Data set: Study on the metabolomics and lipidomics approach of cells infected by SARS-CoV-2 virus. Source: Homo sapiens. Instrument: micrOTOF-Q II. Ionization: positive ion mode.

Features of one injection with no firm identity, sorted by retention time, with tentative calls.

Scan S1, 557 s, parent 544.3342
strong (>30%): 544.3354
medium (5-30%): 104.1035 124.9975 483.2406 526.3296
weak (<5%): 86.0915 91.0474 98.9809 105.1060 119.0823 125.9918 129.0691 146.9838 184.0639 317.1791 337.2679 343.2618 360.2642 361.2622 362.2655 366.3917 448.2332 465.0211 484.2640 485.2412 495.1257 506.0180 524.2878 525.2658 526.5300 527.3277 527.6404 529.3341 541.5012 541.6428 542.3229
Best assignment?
Ion formula probably C28H51NO7P+.

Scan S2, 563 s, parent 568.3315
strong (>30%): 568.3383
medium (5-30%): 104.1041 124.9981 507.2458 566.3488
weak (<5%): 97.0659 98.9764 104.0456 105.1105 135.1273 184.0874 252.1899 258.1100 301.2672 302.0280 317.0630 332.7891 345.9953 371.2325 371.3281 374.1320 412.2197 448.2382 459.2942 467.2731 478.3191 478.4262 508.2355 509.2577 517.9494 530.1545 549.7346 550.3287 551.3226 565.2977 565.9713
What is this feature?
Ion formula probably C30H51NO7P+. A better scan would help confirm this.

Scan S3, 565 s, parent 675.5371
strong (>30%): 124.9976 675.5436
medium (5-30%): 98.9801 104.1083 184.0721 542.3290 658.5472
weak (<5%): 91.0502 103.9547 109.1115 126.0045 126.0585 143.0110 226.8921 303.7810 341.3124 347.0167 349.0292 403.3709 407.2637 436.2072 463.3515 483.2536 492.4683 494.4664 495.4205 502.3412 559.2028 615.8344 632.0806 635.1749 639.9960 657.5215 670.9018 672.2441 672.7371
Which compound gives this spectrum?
Likely the lipid SM 32:1;O2 (C37H75N2O6P, [M+H]+).
Assigned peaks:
  m/z 91.0502 C2H7N2O2+
  m/z 124.9976 C4HN2O3+
  m/z 184.0721 C5H15NO4P+
  m/z 341.3124 C20H41N2O2+
  m/z 407.2637 C19H40N2O5P+
  m/z 463.3515 C25H52O5P+
  m/z 675.5436 precursor

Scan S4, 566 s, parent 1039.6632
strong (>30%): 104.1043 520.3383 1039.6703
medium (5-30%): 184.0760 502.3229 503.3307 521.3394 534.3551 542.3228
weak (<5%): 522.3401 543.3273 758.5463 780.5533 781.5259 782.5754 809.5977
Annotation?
Ion formula probably C52H101N2O14P2+. This ion alone may not settle the call. Some main peaks are unassigned, so the spectrum may be mixed.

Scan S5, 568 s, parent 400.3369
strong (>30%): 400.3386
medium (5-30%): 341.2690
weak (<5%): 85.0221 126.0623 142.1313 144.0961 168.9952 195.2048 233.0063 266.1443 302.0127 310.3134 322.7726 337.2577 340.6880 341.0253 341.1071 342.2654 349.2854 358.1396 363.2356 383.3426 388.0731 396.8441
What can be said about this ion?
Ion formula probably C23H46NO4+.

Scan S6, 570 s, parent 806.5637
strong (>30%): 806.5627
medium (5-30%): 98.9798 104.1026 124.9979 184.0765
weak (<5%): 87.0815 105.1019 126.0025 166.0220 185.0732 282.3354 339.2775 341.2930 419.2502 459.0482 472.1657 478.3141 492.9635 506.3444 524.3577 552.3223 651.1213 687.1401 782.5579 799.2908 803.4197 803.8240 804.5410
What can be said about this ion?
Composition C46H81NO8P+; not identified further. A better scan would help confirm this.

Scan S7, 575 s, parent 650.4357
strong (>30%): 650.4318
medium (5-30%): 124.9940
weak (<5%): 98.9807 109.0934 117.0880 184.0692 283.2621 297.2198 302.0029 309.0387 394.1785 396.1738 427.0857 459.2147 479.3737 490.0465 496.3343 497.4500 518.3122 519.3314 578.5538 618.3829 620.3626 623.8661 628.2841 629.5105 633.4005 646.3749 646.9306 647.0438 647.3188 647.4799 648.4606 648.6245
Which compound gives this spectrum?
Ion formula probably C33H65NO9P+. A better scan would help confirm this.

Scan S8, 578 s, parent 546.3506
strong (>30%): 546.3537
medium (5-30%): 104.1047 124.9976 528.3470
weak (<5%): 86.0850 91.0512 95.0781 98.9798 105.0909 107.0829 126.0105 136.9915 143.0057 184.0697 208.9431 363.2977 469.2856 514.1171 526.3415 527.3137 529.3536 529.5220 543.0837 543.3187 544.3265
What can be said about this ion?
Composition C28H53NO7P+; not identified further.

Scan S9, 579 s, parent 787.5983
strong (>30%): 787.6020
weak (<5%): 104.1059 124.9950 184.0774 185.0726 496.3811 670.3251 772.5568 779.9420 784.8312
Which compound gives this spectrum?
Composition C44H85NO8P+; not identified further. What was isolated is the M+1 isotope of that ion.

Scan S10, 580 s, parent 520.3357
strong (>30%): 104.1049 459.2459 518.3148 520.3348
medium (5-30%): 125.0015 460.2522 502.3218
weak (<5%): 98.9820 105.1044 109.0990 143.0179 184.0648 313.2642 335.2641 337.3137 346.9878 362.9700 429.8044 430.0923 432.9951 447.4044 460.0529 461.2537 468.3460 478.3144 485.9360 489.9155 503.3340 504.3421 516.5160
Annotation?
Ion formula probably C26H51NO7P+. Some main peaks are unassigned, so the spectrum may be mixed.

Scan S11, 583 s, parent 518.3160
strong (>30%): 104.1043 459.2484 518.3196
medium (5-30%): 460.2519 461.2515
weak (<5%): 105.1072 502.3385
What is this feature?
A weak lead: LPC 16:0, C24H50NO7P, [M+Na]+. A better scan would help confirm this.
Assigned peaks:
  m/z 459.2484 C21H41NaO7P+
  m/z 518.3196 precursor

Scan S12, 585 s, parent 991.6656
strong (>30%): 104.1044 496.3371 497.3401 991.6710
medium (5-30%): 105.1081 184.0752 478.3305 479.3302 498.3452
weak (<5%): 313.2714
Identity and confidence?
Ion formula probably C48H101N2O14P2+. Class: Glycerophospholipids.
Assigned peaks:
  m/z 184.0752 C12H10NO+
  m/z 991.6710 precursor

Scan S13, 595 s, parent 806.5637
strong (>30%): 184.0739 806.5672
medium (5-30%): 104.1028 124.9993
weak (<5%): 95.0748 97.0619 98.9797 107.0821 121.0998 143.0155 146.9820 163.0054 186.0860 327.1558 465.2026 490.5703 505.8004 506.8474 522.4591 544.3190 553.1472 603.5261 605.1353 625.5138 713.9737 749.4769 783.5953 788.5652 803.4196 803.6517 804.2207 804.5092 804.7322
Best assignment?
A weak lead: PC 38:6, C46H80NO8P, [M+H]+. A better scan would help confirm this.
Assigned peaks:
  m/z 124.9993 C2H6O4P+
  m/z 184.0739 C12H10NO+
  m/z 806.5672 precursor

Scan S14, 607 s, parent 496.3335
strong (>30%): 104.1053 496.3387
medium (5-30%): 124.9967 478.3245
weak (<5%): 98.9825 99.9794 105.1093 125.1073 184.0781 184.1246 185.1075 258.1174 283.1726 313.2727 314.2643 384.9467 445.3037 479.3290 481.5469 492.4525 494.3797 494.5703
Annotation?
Composition C24H51NO7P+; not identified further.

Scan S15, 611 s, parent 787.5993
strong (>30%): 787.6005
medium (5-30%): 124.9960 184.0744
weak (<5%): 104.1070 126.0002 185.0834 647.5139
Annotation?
Composition C44H85NO8P+; not identified further. Class: Glycerophospholipids. What was isolated is the M+1 isotope of that ion.
